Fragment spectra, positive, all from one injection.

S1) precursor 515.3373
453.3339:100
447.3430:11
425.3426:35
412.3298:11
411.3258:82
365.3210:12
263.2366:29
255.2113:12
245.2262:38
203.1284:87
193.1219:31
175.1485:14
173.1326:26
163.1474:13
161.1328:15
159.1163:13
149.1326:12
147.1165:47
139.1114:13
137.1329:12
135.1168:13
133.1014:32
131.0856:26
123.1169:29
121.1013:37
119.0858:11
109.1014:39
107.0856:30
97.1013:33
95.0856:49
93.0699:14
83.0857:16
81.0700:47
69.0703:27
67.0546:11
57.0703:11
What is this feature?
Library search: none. No formula scored well. Small ions: 109.1014 C8H13+, 95.0856 C7H11+, 81.0700 C6H9+. RT = 6.1 min

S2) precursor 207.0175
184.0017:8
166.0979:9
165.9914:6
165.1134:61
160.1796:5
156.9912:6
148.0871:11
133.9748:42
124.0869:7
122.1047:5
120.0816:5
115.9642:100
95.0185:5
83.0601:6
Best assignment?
Likely inorganic or metal-containing ion. This scan alone may not settle the call. RT = 6.4 min

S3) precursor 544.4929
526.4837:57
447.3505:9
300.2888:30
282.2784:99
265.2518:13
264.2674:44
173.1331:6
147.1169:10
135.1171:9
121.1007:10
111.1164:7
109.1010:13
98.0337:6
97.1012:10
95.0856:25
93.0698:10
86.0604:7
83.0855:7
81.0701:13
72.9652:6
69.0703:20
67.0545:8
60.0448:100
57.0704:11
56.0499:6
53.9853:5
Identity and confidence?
A weak lead: Cer 32:0;O4, C32H65NO5, [M+H]+. RT = 6.3 min

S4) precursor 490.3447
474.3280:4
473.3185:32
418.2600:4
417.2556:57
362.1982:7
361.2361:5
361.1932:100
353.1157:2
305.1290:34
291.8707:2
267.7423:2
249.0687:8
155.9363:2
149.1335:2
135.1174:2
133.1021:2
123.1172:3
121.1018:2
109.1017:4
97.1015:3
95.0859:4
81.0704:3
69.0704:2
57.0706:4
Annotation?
Tentative composition C29H49NO3P+. Likely class: Benzene and substituted derivatives. RT = 6.1 min.
Structure candidates for C29H45O3P [M+NH4]+, most likely first: bis(2,4-ditert-butylphenyl) methyl phosphite, COP(Oc1ccc(C(C)(C)C)cc1C(C)(C)C)Oc1ccc(C(C)(C)C)cc1C(C)(C)C 30% | CC(C)(C)c1ccc(OP(C)(=O)Oc2ccc(C(C)(C)C)cc2C(C)(C)C)c(C(C)(C)C)c1 11% | other 59%

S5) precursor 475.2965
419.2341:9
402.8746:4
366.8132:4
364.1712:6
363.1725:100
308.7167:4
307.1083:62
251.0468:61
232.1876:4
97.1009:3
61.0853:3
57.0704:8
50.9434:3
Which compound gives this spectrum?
[M+H]+ of C28H43O4P; best candidate, uncertain: bis(2,4-ditert-butylphenyl) hydrogen phosphate, CC(C)(C)c1ccc(OP(=O)(O)Oc2ccc(C(C)(C)C)cc2C(C)(C)C)c(C(C)(C)C)c1. Likely class: Organic phosphoric acids and derivatives. RT = 6.4 min.
Structure candidates for C28H43O4P [M+H]+, most likely first: bis(2,4-ditert-butylphenyl) hydrogen phosphate, CC(C)(C)c1ccc(OP(=O)(O)Oc2ccc(C(C)(C)C)cc2C(C)(C)C)c(C(C)(C)C)c1 58% | other 42%

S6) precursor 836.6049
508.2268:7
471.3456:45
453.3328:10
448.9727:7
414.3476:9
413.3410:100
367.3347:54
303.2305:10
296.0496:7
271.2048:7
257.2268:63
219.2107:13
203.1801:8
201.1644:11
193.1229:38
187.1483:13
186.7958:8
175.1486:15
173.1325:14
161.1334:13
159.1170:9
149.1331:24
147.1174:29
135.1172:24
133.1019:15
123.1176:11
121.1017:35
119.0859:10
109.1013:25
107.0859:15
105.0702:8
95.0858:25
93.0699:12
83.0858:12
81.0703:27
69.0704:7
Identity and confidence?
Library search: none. No formula scored well. Small ions: 109.1013 C8H13+, 95.0858 C7H11+, 81.0703 C6H9+. RT = 6.3 min

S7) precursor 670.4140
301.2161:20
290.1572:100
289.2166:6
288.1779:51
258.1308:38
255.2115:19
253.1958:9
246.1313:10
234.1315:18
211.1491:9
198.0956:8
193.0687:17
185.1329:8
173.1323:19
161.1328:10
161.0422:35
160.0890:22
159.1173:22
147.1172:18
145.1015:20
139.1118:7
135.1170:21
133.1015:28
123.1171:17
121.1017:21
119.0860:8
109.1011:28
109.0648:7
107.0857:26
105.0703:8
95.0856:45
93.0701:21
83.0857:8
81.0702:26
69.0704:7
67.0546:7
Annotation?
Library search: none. No formula scored well. Small ions: 109.1011 C8H13+, 107.0857 C8H11+, 95.0856 C7H11+. RT = 6.1 min

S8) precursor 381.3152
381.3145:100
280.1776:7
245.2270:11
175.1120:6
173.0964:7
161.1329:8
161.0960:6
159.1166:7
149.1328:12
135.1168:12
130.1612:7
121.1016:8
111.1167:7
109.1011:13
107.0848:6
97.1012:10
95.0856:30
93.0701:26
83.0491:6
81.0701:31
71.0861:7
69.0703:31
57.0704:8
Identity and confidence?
Tentative composition C27H41O+. RT = 6.3 min.
Structure candidates, most likely first: CC(C)CCCC(C)C1CCC2C3C=CC4=CC(=O)C=CC4(C)C3CCC12C as [M+H]+ 13% | Secalciferol, C=C1CCC(O)CC1=CC=C1CCCC2(C)C1CCC2C(C)CCC(O)C(C)(C)O as [M+H-2H2O]+ 10% | CC(C)CCCC(C)C1CCC2C3=CCC4=CC(=O)C=CC4(C)C3CCC21C as [M+H]+ 3% | CC(C)=CCCC(C)=CCCC(C)=CCCC(C)=CCOCc1ccccc1 as [M+H]+ 3% | other 71%

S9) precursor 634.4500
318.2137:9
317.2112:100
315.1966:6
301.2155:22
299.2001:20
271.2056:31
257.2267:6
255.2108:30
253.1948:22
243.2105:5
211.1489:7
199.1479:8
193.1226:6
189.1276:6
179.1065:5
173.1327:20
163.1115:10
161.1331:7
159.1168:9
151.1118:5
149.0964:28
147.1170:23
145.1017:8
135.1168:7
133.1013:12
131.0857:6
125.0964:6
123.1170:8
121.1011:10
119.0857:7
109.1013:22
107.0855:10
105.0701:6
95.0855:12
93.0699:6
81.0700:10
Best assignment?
Tentative composition C40H60NO5+. This ion alone may not settle the call. RT = 6.0 min

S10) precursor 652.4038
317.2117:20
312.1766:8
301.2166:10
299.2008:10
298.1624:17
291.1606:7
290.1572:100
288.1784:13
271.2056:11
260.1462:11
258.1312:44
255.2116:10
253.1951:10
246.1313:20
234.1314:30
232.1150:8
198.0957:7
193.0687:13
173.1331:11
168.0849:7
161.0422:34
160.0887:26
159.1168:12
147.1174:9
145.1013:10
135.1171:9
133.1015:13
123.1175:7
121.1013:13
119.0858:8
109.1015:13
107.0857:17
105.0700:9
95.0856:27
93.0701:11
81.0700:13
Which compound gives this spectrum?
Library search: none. No formula scored well. Small ions: 109.1015 C8H13+, 107.0857 C8H11+, 95.0856 C7H11+. RT = 6.1 min

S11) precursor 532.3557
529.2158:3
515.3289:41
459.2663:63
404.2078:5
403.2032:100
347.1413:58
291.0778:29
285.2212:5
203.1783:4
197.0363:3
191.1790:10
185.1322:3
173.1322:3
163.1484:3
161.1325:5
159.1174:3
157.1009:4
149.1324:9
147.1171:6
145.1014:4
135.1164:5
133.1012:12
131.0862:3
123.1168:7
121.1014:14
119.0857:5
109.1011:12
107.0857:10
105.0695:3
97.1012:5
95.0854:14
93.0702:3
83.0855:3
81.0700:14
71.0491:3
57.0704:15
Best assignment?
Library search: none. Ranked ion formulas (unconfirmed): C30H50N3O3S+ (score 0.50, explains 100%). Precursor loses NH3 to 515.3289. Small ions: 95.0854 C7H11+, 81.0700 C6H9+, 57.0704 C4H9+. RT = 6.0 min

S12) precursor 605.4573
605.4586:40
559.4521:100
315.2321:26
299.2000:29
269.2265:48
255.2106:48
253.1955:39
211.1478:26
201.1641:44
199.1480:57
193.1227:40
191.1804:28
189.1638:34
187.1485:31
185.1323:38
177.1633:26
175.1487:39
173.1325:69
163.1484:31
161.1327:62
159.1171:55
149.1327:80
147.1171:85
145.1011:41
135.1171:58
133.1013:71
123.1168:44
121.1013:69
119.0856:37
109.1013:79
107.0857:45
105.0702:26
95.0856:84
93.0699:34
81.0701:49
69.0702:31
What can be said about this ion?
Tentative composition C40H61O4+. RT = 6.1 min

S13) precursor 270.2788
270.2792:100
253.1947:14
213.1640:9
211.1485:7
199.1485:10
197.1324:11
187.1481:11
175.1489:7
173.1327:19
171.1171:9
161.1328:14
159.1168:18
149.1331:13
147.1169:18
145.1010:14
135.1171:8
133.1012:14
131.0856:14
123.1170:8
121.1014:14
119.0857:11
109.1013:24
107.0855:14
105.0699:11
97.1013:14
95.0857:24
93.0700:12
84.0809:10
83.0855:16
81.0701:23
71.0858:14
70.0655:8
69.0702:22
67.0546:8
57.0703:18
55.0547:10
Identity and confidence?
Tentative composition C17H36NO+. RT = 6.0 min

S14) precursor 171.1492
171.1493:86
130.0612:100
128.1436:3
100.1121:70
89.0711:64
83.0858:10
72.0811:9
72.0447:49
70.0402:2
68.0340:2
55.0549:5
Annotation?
Ion C9H19N2O+, likely [M+H]+ of C9H18N2O; structure open. RT = 6.2 min

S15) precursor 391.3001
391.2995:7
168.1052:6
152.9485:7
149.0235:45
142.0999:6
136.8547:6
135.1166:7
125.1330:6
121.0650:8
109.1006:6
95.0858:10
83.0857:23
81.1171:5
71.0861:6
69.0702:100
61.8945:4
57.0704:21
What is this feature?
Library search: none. No formula scored well. Small ions: 83.0857 C6H11+, 69.0702 C5H9+, 57.0704 C4H9+. RT = 6.4 min

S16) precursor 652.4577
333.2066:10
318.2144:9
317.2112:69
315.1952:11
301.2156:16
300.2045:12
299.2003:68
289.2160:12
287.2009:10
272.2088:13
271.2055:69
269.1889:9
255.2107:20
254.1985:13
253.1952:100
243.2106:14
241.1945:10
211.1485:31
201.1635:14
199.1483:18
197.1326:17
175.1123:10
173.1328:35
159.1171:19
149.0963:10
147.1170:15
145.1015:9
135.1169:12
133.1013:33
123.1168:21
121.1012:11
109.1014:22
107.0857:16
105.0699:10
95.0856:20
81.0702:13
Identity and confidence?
Ion C40H62NO6+, likely [M+NH4]+ of C40H58O6; structure open. RT = 6.0 min

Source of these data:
Source given for the study: environmental samples
Acquired on: Q Exactive
Preparation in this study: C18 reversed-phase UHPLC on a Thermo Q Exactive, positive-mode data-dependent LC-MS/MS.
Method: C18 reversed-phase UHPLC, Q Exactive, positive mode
Study: EMP 500 Metabolomics
Tags: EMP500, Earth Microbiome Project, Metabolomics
